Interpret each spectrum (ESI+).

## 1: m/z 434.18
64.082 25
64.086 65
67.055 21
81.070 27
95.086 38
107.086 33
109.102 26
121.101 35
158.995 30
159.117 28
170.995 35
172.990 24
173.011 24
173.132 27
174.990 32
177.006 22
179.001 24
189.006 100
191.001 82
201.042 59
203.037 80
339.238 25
Low-mass fragments fit 109.102 C8H13+, 107.086 C8H11+, 95.086 C7H11+, 81.070 C6H9+, 67.055 C5H7+. RT 6.5 min.

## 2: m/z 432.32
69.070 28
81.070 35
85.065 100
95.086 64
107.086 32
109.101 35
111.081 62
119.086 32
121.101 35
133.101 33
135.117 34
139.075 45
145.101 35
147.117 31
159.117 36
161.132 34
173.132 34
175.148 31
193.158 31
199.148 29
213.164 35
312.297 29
Ion formula probably C27H43O4+. What was isolated is the M+1 isotope of that ion. (p = 0.86). RT 6.6 min.

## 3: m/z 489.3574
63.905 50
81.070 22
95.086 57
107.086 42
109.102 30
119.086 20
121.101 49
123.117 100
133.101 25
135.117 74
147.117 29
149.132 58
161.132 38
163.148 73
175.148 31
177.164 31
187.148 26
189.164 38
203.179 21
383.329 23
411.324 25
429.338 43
Low-mass fragments fit 163.148 C12H19+, 119.086 C9H11+, 109.102 C8H13+, 107.086 C8H11+, 95.086 C7H11+, 81.070 C6H9+. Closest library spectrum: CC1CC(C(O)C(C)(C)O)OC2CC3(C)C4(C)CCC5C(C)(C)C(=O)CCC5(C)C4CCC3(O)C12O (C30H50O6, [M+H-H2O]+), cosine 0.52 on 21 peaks; too weak to name it. RT 6.5 min.

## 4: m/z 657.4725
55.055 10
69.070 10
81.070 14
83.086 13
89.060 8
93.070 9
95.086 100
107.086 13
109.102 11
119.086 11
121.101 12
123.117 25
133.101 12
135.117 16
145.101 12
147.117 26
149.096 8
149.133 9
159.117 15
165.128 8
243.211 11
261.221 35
Low-mass fragments fit 165.128 C11H17O+, 149.096 C10H13O+, 119.086 C9H11+, 109.102 C8H13+, 107.086 C8H11+, 95.086 C7H11+, 93.070 C7H9+, 89.060 C4H9O2+, 83.086 C6H11+, 81.070 C6H9+, 69.070 C5H9+, 55.055 C4H7+. RT 6.7 min.

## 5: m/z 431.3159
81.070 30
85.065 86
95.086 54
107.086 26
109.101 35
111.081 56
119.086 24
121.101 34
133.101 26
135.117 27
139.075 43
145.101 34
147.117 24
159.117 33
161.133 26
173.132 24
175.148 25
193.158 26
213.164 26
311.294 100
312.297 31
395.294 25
Low-mass fragments fit 173.132 C13H17+, 119.086 C9H11+, 111.081 C7H11O+, 109.101 C8H13+, 107.086 C8H11+, 95.086 C7H11+, 85.065 C5H9O+, 81.070 C6H9+. RT 6.6 min.

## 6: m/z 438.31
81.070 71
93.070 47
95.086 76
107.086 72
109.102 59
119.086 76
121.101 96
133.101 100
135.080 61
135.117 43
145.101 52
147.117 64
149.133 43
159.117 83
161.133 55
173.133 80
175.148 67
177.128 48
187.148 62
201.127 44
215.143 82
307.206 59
Low-mass fragments fit 173.133 C13H17+, 135.080 C9H11O+, 119.086 C9H11+, 109.102 C8H13+, 107.086 C8H11+, 95.086 C7H11+, 93.070 C7H9+, 81.070 C6H9+. RT 6.2 min.

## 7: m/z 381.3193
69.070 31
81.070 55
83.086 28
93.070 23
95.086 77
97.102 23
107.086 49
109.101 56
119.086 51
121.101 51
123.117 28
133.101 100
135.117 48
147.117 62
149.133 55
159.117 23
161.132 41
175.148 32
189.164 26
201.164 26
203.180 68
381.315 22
Low-mass fragments fit 119.086 C9H11+, 109.101 C8H13+, 107.086 C8H11+, 97.102 C7H13+, 95.086 C7H11+, 93.070 C7H9+, 83.086 C6H11+, 81.070 C6H9+, 69.070 C5H9+. RT 6.3 min.

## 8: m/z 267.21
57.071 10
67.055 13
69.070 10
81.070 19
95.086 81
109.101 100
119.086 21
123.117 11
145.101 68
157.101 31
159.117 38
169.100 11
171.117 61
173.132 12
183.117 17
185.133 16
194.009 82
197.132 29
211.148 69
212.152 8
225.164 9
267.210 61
Low-mass fragments fit 173.132 C13H17+, 171.117 C13H15+, 157.101 C12H13+, 119.086 C9H11+, 109.101 C8H13+, 95.086 C7H11+, 81.070 C6H9+, 69.070 C5H9+, 67.055 C5H7+, 57.071 C4H9+. RT 6.2 min.

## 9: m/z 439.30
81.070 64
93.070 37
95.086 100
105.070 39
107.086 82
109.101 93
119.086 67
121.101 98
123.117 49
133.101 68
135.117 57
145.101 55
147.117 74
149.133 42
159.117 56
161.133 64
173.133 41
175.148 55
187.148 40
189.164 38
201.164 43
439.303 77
Low-mass fragments fit 173.133 C13H17+, 119.086 C9H11+, 109.101 C8H13+, 107.086 C8H11+, 105.070 C8H9+, 95.086 C7H11+, 93.070 C7H9+, 81.070 C6H9+. RT 6.3 min.

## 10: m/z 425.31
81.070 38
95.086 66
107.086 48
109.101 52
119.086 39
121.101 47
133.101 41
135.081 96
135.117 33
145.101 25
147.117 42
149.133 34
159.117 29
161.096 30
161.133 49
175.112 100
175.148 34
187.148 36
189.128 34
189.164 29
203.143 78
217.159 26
Low-mass fragments fit 135.081 C9H11O+, 119.086 C9H11+, 109.101 C8H13+, 107.086 C8H11+, 95.086 C7H11+, 81.070 C6H9+. RT 6.7 min.

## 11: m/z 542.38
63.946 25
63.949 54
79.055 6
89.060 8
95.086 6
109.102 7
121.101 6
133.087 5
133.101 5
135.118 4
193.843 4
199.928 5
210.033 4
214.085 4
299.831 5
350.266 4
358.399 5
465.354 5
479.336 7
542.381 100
Low-mass fragments fit 109.102 C8H13+, 95.086 C7H11+, 89.060 C4H9O2+, 79.055 C6H7+. RT 6.6 min.

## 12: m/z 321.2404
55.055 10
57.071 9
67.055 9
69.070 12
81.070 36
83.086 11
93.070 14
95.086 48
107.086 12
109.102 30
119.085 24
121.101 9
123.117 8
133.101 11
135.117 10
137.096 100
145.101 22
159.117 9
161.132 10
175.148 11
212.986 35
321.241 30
Low-mass fragments fit 119.085 C9H11+, 109.102 C8H13+, 107.086 C8H11+, 95.086 C7H11+, 93.070 C7H9+, 83.086 C6H11+, 81.070 C6H9+, 69.070 C5H9+, 67.055 C5H7+, 55.055 C4H7+. RT 6.7 min.

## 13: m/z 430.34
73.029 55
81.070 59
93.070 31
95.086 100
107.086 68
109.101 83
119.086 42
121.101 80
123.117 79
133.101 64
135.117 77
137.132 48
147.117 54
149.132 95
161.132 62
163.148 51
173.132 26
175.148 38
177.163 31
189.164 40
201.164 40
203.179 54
Ion formula probably C28H45O3+. What was isolated is the M+1 isotope of that ion. (p = 0.89). RT 6.2 min.

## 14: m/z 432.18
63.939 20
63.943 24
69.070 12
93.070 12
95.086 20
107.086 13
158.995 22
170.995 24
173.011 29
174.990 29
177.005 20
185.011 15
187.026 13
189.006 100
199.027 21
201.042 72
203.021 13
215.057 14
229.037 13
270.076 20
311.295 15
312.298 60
Low-mass fragments fit 107.086 C8H11+, 95.086 C7H11+, 93.070 C7H9+, 69.070 C5H9+. RT 6.5 min.

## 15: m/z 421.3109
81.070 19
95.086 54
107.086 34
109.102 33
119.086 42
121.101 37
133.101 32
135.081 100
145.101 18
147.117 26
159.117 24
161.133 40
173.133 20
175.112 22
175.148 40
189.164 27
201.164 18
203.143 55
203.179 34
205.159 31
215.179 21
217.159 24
Low-mass fragments fit 173.133 C13H17+, 135.081 C9H11O+, 119.086 C9H11+, 109.102 C8H13+, 107.086 C8H11+, 95.086 C7H11+, 81.070 C6H9+. RT 6.2 min.

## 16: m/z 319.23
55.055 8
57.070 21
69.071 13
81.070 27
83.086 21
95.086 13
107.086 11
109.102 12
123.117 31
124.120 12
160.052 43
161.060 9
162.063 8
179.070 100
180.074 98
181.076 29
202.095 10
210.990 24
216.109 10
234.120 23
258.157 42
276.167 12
Low-mass fragments fit 109.102 C8H13+, 107.086 C8H11+, 95.086 C7H11+, 83.086 C6H11+, 81.070 C6H9+, 69.071 C5H9+, 57.070 C4H9+, 55.055 C4H7+. RT 6.1 min.

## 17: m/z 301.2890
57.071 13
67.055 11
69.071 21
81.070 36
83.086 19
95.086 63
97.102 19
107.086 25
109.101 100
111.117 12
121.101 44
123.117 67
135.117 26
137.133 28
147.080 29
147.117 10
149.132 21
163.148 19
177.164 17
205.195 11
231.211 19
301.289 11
Low-mass fragments fit 163.148 C12H19+, 137.133 C10H17+, 111.117 C8H15+, 109.101 C8H13+, 107.086 C8H11+, 97.102 C7H13+, 95.086 C7H11+, 83.086 C6H11+, 81.070 C6H9+, 69.071 C5H9+, 67.055 C5H7+. RT 6.3 min.

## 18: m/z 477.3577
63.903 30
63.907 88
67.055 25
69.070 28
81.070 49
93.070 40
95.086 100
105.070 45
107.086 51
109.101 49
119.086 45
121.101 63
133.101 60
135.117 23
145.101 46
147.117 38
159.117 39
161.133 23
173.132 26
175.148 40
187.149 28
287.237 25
Low-mass fragments fit 173.132 C13H17+, 119.086 C9H11+, 109.101 C8H13+, 107.086 C8H11+, 105.070 C8H9+, 95.086 C7H11+, 93.070 C7H9+, 81.070 C6H9+, 69.070 C5H9+, 67.055 C5H7+. RT 6.7 min.

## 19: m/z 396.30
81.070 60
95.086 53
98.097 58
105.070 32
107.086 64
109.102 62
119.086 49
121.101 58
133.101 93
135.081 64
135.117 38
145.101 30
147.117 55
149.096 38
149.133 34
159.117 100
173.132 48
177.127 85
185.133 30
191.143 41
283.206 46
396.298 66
Low-mass fragments fit 173.132 C13H17+, 149.096 C10H13O+, 135.081 C9H11O+, 119.086 C9H11+, 109.102 C8H13+, 107.086 C8H11+, 105.070 C8H9+, 98.097 C6H12N+, 95.086 C7H11+, 81.070 C6H9+. RT 6.3 min.

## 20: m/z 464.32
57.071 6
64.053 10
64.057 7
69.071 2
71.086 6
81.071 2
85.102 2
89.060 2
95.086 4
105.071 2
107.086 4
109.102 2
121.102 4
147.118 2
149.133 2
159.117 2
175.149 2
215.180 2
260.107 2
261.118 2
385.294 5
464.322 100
Low-mass fragments fit 109.102 C8H13+, 107.086 C8H11+, 95.086 C7H11+, 89.060 C4H9O2+, 85.102 C6H13+, 69.071 C5H9+. Commonly read as 89.060 (polyethylene glycol unit), though other structures fit. RT 6.6 min.

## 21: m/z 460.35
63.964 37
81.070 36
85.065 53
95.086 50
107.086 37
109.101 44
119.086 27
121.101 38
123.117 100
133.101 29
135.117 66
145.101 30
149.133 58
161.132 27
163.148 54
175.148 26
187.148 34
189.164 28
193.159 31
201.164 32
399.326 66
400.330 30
Ion formula probably C29H47O4+. What was isolated is the M+1 isotope of that ion. (p = 0.65). RT 6.5 min.

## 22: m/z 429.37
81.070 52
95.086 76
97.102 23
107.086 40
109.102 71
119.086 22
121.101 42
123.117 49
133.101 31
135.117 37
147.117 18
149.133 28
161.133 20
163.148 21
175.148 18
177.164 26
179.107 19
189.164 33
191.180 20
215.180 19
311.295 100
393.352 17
Low-mass fragments fit 163.148 C12H19+, 119.086 C9H11+, 109.102 C8H13+, 107.086 C8H11+, 97.102 C7H13+, 95.086 C7H11+, 81.070 C6H9+. RT 6.5 min.

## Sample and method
Source: Euphorbiaceae
Mass spectrometer: Q-Exactive Plus
Preparation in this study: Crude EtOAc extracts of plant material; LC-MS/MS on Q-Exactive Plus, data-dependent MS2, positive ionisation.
This injection: material: plant crude extract; method: Q-Exactive Plus, ddMS2, positive mode; extract: ethyl acetate; setting: New Caledonia
Study: New Caledonian Euphorbiaceae part2
Repository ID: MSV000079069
